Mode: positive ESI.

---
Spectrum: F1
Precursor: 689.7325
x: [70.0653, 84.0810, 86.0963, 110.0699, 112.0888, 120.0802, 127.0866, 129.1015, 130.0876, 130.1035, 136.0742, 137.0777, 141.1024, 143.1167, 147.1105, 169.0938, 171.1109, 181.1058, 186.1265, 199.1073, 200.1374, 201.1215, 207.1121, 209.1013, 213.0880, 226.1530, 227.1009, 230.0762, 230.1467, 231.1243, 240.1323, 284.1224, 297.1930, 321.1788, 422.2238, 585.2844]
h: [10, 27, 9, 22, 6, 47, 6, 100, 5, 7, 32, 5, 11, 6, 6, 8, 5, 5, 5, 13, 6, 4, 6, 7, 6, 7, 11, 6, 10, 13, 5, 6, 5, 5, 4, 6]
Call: Low-mass fragments fit 141.1024 C7H13N2O+, 127.0866 C6H11N2O+, 86.0963 C5H12N+, 84.0810 C5H10N+, 70.0653 C4H8N+. Retention time: 262 s.

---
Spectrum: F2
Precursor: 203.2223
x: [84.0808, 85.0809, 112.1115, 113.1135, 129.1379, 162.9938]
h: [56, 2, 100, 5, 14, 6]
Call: Likely Spermine, NCCCNCCCCNCCCN (C10H26N4, [M+H]+). Some main peaks are unassigned, so the spectrum may be mixed. Retention time: 14 s.

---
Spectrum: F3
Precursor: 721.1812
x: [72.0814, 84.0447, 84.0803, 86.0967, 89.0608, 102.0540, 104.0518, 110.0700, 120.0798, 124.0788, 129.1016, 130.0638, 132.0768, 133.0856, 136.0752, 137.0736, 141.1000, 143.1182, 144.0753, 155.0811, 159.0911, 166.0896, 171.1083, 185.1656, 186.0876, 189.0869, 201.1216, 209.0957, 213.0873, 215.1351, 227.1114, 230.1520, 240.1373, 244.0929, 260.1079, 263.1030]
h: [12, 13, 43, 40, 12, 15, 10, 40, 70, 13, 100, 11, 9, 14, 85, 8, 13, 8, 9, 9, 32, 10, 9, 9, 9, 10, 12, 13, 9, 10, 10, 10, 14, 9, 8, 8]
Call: Low-mass fragments fit 159.0911 C10H11N2+, 136.0752 C8H10NO+, 102.0540 C4H8NO2+, 86.0967 C5H12N+, 84.0803 C5H10N+. Retention time: 281 s.

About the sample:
Source: Homo sapiens
Mass spectrometer: impact
Sample metadata: clinical group: inflammatory bowel disease; material: intestinal biopsy
